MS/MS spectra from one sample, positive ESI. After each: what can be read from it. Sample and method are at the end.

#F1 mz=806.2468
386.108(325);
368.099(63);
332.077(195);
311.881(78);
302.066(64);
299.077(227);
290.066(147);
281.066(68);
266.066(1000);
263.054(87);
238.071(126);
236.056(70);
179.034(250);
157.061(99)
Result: Best ion formula, uncertain: C32H44N3O21+. (p = 0.69). Retention time: 3.5 min.
Possible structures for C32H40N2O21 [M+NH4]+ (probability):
O=C(NC(COC(=O)C(CO)NC(=O)c1cc(C2OC(CO)C(O)C(O)C2O)cc(O)c1O)C(=O)O)c1cc(C2OC(CO)C(O)C(O)C2O)cc(O)c1O 43%
something else 57%
Peak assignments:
386.108 C16H20NO10+
368.099 C16H18NO9+
332.077 C16H14NO7+
302.066 C15H12NO6+
299.077 C13H15O8+
290.066 C14H12NO6+
281.066 C13H13O7+
266.066 C12H12NO6+
238.071 C11H12NO5+
236.056 C11H10NO5+
179.034 C9H7O4+
157.061 C6H9N2O3+

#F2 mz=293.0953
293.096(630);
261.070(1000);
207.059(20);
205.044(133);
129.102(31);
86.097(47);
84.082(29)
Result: Best ion formula, uncertain: C14H17N2O3S+. (p = 0.78). Retention time: 3.6 min.
Possible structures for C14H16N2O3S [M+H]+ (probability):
COC(=O)C(C)Sc1nccn1-c1cccc(OC)c1 25%
COC(=O)C(C)Sc1nccn1-c1ccc(OC)cc1 4%
something else 71%
Peak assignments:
293.096 C14H17N2O3S+ precursor
261.070 C13H13N2O2S+ (loss of CH4O)
205.044 C10H9N2OS+ (loss of C4H8O2)
86.097 C5H12N+

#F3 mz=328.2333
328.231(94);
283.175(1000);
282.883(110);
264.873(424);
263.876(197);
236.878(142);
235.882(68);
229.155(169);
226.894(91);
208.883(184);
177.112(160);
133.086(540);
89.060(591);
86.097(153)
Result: Best ion formula, uncertain: C14H34NO7+. (p = 0.71). Retention time: 3.7 min.
Possible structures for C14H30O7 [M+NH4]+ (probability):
CCOCCOCCOCCOCCOCCOCCO 28%
CCC(O)COCCOCCOCCOCCOCCO 7%
something else 65%
Peak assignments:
328.231 C14H34NO7+ precursor
283.175 C12H27O7+ (loss of C2H7N)
177.112 C8H17O4+ (loss of C6H17NO3)
133.086 C6H13O3+ (loss of C8H21NO4)
89.060 C4H9O2+

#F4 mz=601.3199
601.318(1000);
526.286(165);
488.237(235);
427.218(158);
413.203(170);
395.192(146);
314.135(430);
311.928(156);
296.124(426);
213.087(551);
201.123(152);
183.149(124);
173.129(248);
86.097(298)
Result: Formula candidates: C26H45N6O10+, score 0.16. By mass alone: 173.129 C8H17N2O2+, 86.097 C5H12N+. Retention time: 3.8 min.

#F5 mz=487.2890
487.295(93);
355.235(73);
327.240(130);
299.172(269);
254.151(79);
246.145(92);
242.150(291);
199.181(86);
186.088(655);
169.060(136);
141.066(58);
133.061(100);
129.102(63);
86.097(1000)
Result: Likely formula C21H38N6O7 ([M+H]+, ion C21H39N6O7+). (p = 0.84). Retention time: 3.8 min.
Peak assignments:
355.235 C17H31N4O4+ (loss of C4H8N2O3)
327.240 C16H31N4O3+ (loss of C5H8N2O4)
299.172 C13H23N4O4+ (loss of C8H16N2O3)
254.151 C12H20N3O3+
246.145 C10H20N3O4+
242.150 C11H20N3O3+
199.181 C11H23N2O+
186.088 C7H12N3O3+
169.060 C7H9N2O3+
141.066 C6H9N2O2+
133.061 C4H9N2O3+
129.102 C6H13N2O+
86.097 C5H12N+

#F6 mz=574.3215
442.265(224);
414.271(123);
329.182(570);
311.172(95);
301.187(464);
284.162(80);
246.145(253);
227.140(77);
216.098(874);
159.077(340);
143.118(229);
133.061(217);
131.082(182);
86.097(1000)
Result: Likely formula C24H43N7O9 ([M+H]+, ion C24H44N7O9+). (p = 0.76). Retention time: 3.8 min.
Peak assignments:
442.265 C20H36N5O6+ (loss of C4H8N2O3)
329.182 C14H25N4O5+
311.172 C14H23N4O4+
301.187 C13H25N4O4+
246.145 C10H20N3O4+
227.140 C11H19N2O3+
216.098 C8H14N3O4+
159.077 C6H11N2O3+
143.118 C7H15N2O+
133.061 C4H9N2O3+
131.082 C5H11N2O2+
86.097 C5H12N+

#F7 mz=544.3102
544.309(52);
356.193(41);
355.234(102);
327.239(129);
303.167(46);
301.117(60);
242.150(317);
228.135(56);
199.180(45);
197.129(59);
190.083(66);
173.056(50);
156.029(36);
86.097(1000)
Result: Likely formula C23H41N7O8 ([M+H]+, ion C23H42N7O8+). A better scan would help confirm this. (p = 0.83). Retention time: 3.9 min.
Peak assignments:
544.309 C23H42N7O8+ precursor
356.193 C15H26N5O5+ (loss of C8H16N2O3)
327.239 C16H31N4O3+
303.167 C12H23N4O5+
242.150 C11H20N3O3+
228.135 C10H18N3O3+
199.180 C11H23N2O+
197.129 C10H17N2O2+
190.083 C6H12N3O4+
173.056 C6H9N2O4+
86.097 C5H12N+

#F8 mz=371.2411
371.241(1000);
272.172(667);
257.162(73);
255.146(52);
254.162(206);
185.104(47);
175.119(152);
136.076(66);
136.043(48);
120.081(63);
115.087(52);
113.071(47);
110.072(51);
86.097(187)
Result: [M+H]+ of C16H30N6O4; a weak lead is Pro-Arg-Val, CC(C)C(NC(=O)C(CCCN=C(N)N)NC(=O)C1CCCN1)C(=O)O or something close to it. (p = 0.51). Retention time: 3.9 min.
Possible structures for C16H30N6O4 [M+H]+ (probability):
Pro-Arg-Val, CC(C)C(NC(=O)C(CCCN=C(N)N)NC(=O)C1CCCN1)C(=O)O 37%
something else 63%
Peak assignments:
371.241 C16H31N6O4+ precursor
272.172 C11H22N5O3+ (loss of C5H9NO)
255.146 C11H19N4O3+ (loss of C5H12N2O)
254.162 C11H20N5O2+ (loss of C5H11NO2)
185.104 C7H13N4O2+ (loss of C9H18N2O2)
175.119 C6H15N4O2+ (loss of C10H16N2O2)
136.076 C8H10NO+
120.081 C8H10N+
115.087 C5H11N2O+
113.071 C5H9N2O+
110.072 C5H8N3+
86.097 C5H12N+

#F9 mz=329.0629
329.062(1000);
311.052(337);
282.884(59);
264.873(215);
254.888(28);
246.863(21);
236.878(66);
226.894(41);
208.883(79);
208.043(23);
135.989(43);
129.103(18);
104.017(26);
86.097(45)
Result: Losses from the precursor: H2O to 311.052. By mass alone: 86.097 C5H12N+. Retention time: 3.9 min.

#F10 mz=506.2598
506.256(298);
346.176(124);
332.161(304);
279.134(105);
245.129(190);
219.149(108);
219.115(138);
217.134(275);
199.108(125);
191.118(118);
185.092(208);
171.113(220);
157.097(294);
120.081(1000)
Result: Best ion formula, uncertain: C22H37N5NaO7+. Another ion of the same compound would help confirm this. (p = 0.72). Retention time: 4.0 min.
Peak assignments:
506.256 C22H37N5NaO7+ precursor
346.176 C18H24N3O4+ (loss of C4H13N2NaO3)
332.161 C17H22N3O4+ (loss of C5H15N2NaO3)
279.134 C14H19N2O4+
245.129 C14H17N2O2+
219.149 C13H19N2O+
217.134 C13H17N2O+
199.108 C9H15N2O3+
191.118 C11H15N2O+
185.092 C8H13N2O3+
171.113 C8H15N2O2+
157.097 C7H13N2O2+
120.081 C8H10N+

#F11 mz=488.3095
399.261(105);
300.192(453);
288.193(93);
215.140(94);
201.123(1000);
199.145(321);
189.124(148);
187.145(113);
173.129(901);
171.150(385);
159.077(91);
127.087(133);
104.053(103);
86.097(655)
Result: By mass alone: 173.129 C8H17N2O2+, 171.150 C9H19N2O+, 159.077 C6H11N2O3+, 127.087 C6H11N2O+, 86.097 C5H12N+. Retention time: 4.0 min.

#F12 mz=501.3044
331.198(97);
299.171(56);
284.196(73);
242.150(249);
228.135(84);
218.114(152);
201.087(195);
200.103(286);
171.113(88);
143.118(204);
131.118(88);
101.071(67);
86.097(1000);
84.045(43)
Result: Likely formula C22H40N6O7 ([M+H]+, ion C22H41N6O7+). (p = 0.70). Retention time: 4.0 min.
Peak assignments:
331.198 C14H27N4O5+ (loss of C8H14N2O2)
299.171 C13H23N4O4+
284.196 C14H26N3O3+
242.150 C11H20N3O3+
228.135 C10H18N3O3+
218.114 C8H16N3O4+
201.087 C8H13N2O4+
200.103 C8H14N3O3+
171.113 C8H15N2O2+
143.118 C7H15N2O+
131.118 C6H15N2O+
101.071 C4H9N2O+
86.097 C5H12N+
84.045 C4H6NO+

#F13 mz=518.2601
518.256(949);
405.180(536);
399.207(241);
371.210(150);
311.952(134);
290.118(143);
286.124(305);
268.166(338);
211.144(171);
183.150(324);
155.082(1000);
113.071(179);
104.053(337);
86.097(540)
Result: By mass alone: 155.082 C7H11N2O2+, 113.071 C5H9N2O+, 86.097 C5H12N+. Retention time: 4.1 min.

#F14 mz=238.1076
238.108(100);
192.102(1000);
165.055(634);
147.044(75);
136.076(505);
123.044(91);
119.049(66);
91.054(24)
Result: [M+H]+ of C12H15NO4, probably 3-(4-hydroxyphenyl)-2-(2-oxopropylamino)propanoic acid, CC(=O)CNC(Cc1ccc(O)cc1)C(=O)O. Likely class: Carboxylic acids and derivatives. (p = 0.72). Retention time: 4.1 min.
Possible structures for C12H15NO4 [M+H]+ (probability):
3-(4-hydroxyphenyl)-2-(2-oxopropylamino)propanoic acid, CC(=O)CNC(Cc1ccc(O)cc1)C(=O)O 72%
something else 28%
Peak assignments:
238.108 C12H16NO4+ precursor
192.102 C11H14NO2+ (loss of CH2O2)
165.055 C9H9O3+ from *C(Cc1ccc(O)cc1)C(=O)O
147.044 C9H7O2+ (loss of C3H9NO2)
136.076 C8H10NO+ tyrosine immonium
123.044 C7H7O2+ (loss of C5H9NO2)
119.049 C8H7O+ (loss of C4H9NO3)

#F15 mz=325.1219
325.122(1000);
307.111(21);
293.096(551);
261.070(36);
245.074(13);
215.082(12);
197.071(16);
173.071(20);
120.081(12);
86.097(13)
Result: Likely formula C15H20N2O4S ([M+H]+, ion C15H21N2O4S+). (p = 0.86). Retention time: 4.1 min.
Peak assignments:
325.122 C15H21N2O4S+ precursor
293.096 C14H17N2O3S+ (loss of CH4O)
261.070 C13H13N2O2S+ (loss of C2H8O2)

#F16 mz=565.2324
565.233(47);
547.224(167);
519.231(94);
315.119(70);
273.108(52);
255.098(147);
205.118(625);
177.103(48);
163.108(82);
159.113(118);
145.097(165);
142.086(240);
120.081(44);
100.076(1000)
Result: Formula candidates: C34H33N2O6+, score 0.28. By mass alone: 163.108 C6H15N2O3+, 159.113 C7H15N2O2+, 145.097 C6H13N2O2+, 142.086 C7H12NO2+, 100.076 C5H10NO+. Retention time: 4.1 min.

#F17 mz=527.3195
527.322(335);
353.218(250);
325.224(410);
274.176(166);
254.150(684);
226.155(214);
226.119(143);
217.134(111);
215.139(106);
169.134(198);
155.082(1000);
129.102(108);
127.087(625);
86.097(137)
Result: Best ion formula, uncertain: C24H43N6O7+. Another ion of the same compound would help confirm this. (p = 0.79). Retention time: 4.1 min.
Peak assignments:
527.322 C24H43N6O7+ precursor
353.218 C17H29N4O4+ (loss of C7H14N2O3)
274.176 C12H24N3O4+
254.150 C12H20N3O3+
226.155 C11H20N3O2+
226.119 C10H16N3O3+
217.134 C13H17N2O+
215.139 C10H19N2O3+
169.134 C9H17N2O+
155.082 C7H11N2O2+
129.102 C6H13N2O+
127.087 C6H11N2O+
86.097 C5H12N+

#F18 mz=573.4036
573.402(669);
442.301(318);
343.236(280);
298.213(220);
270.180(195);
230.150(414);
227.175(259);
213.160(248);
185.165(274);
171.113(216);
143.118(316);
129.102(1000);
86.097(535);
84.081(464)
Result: By mass alone: 171.113 C8H15N2O2+, 143.118 C7H15N2O+, 129.102 C6H13N2O+, 86.097 C5H12N+, 84.081 C5H10N+. Retention time: 4.2 min.

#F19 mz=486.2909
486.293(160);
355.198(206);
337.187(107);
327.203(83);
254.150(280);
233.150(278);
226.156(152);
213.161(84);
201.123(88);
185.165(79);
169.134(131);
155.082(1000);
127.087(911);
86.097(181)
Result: Likely formula C22H39N5O7 ([M+H]+, ion C22H40N5O7+). (p = 0.77). Retention time: 4.2 min.
Peak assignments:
486.293 C22H40N5O7+ precursor
355.198 C16H27N4O5+ (loss of C6H13NO2)
337.187 C16H25N4O4+ (loss of C6H15NO3)
327.203 C15H27N4O4+ (loss of C7H13NO3)
254.150 C12H20N3O3+
233.150 C10H21N2O4+
226.156 C11H20N3O2+
213.161 C11H21N2O2+
201.123 C9H17N2O3+
185.165 C10H21N2O+
169.134 C9H17N2O+
155.082 C7H11N2O2+
127.087 C6H11N2O+
86.097 C5H12N+

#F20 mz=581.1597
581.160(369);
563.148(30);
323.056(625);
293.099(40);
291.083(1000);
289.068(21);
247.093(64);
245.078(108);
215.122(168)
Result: The ion at 291.083 would be the monomer if this is a proton-bound dimer. Formula candidates: C29H29N2O9S+, score 0.50. Retention time: 4.2 min.

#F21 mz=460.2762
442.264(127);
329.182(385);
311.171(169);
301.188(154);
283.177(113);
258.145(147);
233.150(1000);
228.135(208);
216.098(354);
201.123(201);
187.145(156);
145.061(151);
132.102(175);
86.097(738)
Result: Likely formula C20H37N5O7 ([M+H]+, ion C20H38N5O7+). (p = 0.90). Retention time: 4.2 min.
Peak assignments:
329.182 C14H25N4O5+ (loss of C6H13NO2)
311.171 C14H23N4O4+ (loss of C6H15NO3)
301.188 C13H25N4O4+ (loss of C7H13NO3)
283.177 C13H23N4O3+ (loss of C7H15NO4)
258.145 C11H20N3O4+
233.150 C10H21N2O4+
228.135 C10H18N3O3+
216.098 C8H14N3O4+
201.123 C9H17N2O3+
187.145 C9H19N2O2+
145.061 C5H9N2O3+
132.102 C6H14NO2+
86.097 C5H12N+

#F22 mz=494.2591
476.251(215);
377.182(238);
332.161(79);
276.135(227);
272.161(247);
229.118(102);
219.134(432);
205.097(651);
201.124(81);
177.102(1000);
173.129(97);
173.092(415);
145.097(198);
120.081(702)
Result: Likely formula C23H35N5O7 ([M+H]+, ion C23H36N5O7+). (p = 0.83). Retention time: 4.2 min.
Possible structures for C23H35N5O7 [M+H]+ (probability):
CC(NC(=O)C(Cc1ccccc1)NC(=O)CN)C(=O)NC(C(=O)NC(C(=O)O)C(C)C)C(C)O (in silico) 15%
something else 85%
Peak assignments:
476.251 C23H34N5O6+ (loss of H2O)
377.182 C18H25N4O5+ (loss of C5H11NO2)
332.161 C17H22N3O4+ (loss of C6H14N2O3)
276.135 C14H18N3O3+
272.161 C12H22N3O4+
229.118 C10H17N2O4+
219.134 C9H19N2O4+
205.097 C11H13N2O2+
201.124 C9H17N2O3+
177.102 C10H13N2O+
173.129 C8H17N2O2+
173.092 C7H13N2O3+
145.097 C6H13N2O2+
120.081 C8H10N+

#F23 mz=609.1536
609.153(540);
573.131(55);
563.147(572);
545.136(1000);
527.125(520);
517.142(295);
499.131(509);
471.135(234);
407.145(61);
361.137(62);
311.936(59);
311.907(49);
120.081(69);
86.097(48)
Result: Losses from the precursor: CH2O2 to 563.147, CH2O2 + H2O to 545.136. By mass alone: 120.081 C8H10N+. Retention time: 4.2 min.

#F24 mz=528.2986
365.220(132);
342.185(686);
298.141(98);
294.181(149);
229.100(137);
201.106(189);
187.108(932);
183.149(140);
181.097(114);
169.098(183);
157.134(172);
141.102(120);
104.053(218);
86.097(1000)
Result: By mass alone: 169.098 C8H13N2O2+, 157.134 C8H17N2O+, 141.102 C7H13N2O+, 86.097 C5H12N+. Retention time: 4.2 min.

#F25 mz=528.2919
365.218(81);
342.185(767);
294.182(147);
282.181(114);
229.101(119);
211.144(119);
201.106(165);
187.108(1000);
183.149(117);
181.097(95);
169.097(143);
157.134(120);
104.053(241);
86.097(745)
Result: By mass alone: 169.097 C8H13N2O2+, 157.134 C8H17N2O+, 86.097 C5H12N+. Retention time: 4.2 min.

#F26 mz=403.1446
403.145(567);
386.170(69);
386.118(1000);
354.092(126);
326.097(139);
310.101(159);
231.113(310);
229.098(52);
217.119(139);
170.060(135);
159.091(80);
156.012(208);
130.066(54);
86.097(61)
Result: Formula candidates: C19H23N4O4S+, score 0.83. If right, neutral C19H22N4O4S, [M+H]+. Assuming C19H23N4O4S+: assigned ions: 386.118 C19H20N3O4S+, 354.092 C18H16N3O3S+, 326.097 C17H16N3O2S+, 310.101 C17H16N3OS+, 231.113 C13H15N2O2+, 229.098 C13H13N2O2+, 217.119 C9H17N2O4+, 159.091 C10H11N2+, 156.012 C6H6NO2S+, 130.066 C9H8N+, 86.097 C5H12N+. Losses from the precursor: NH3 to 386.118. Retention time: 4.3 min.

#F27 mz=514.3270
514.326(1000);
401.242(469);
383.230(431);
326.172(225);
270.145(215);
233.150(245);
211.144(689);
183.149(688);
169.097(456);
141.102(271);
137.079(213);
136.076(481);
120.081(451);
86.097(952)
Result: Likely formula C24H43N5O7 ([M+H]+, ion C24H44N5O7+). Likely class: Polypeptides. (p = 0.81). Retention time: 4.3 min.
Peak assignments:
514.326 C24H44N5O7+ precursor
383.230 C18H31N4O5+ (loss of C6H13NO2)
326.172 C15H24N3O5+ (loss of C9H20N2O2)
270.145 C12H20N3O4+
233.150 C10H21N2O4+
211.144 C11H19N2O2+
183.149 C10H19N2O+
169.097 C8H13N2O2+
141.102 C7H13N2O+
136.076 C8H10NO+
120.081 C8H10N+
86.097 C5H12N+

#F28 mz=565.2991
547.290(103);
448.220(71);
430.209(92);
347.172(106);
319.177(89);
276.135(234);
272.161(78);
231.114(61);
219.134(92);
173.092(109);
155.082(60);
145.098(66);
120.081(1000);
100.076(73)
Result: Best ion formula, uncertain: C26H41N6O8+. (p = 0.68). Retention time: 4.3 min.
Peak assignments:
547.290 C26H39N6O7+ (loss of H2O)
448.220 C21H30N5O6+ (loss of C5H11NO2)
430.209 C21H28N5O5+ (loss of C5H13NO3)
319.177 C16H23N4O3+
276.135 C14H18N3O3+
272.161 C12H22N3O4+
231.114 C13H15N2O2+
219.134 C9H19N2O4+
173.092 C7H13N2O3+
155.082 C7H11N2O2+
145.098 C6H13N2O2+
120.081 C8H10N+
100.076 C5H10NO+

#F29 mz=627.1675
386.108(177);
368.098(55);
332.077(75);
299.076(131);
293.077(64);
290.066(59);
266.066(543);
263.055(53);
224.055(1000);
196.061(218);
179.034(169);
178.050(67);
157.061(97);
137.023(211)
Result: [M+H]+ of C26H30N2O16; a weak lead is O=C(NC(COC(=O)C(CO)NC(=O)c1cc(C2OC(CO)C(O)C(O)C2O)cc(O)c1O)C(=O)O)c1cccc(O)c1O or something close to it. Likely class: Peptidomimetics. (p = 0.52). Retention time: 4.3 min.
Possible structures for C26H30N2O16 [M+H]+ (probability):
O=C(NC(COC(=O)C(CO)NC(=O)c1cccc(O)c1O)C(=O)O)c1cc(C2OC(CO)C(O)C(O)C2O)cc(O)c1O 20%
O=C(NC(COC(=O)C(CO)NC(=O)c1cc(C2OC(CO)C(O)C(O)C2O)cc(O)c1O)C(=O)O)c1cccc(O)c1O 12%
something else 68%
Peak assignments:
386.108 C16H20NO10+
368.098 C16H18NO9+
332.077 C16H14NO7+
299.076 C13H15O8+
293.077 C13H13N2O6+
290.066 C14H12NO6+
266.066 C12H12NO6+
263.055 C13H11O6+
224.055 C10H10NO5+
196.061 C9H10NO4+
179.034 C9H7O4+
178.050 C9H8NO3+
157.061 C6H9N2O3+
137.023 C7H5O3+

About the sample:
Source: Escherichia coli
Mass spectrometer: Q Exactive
Sample metadata: material: culture extract; method: chelomics; treatment: domoic acid; strain: Nissle
Study: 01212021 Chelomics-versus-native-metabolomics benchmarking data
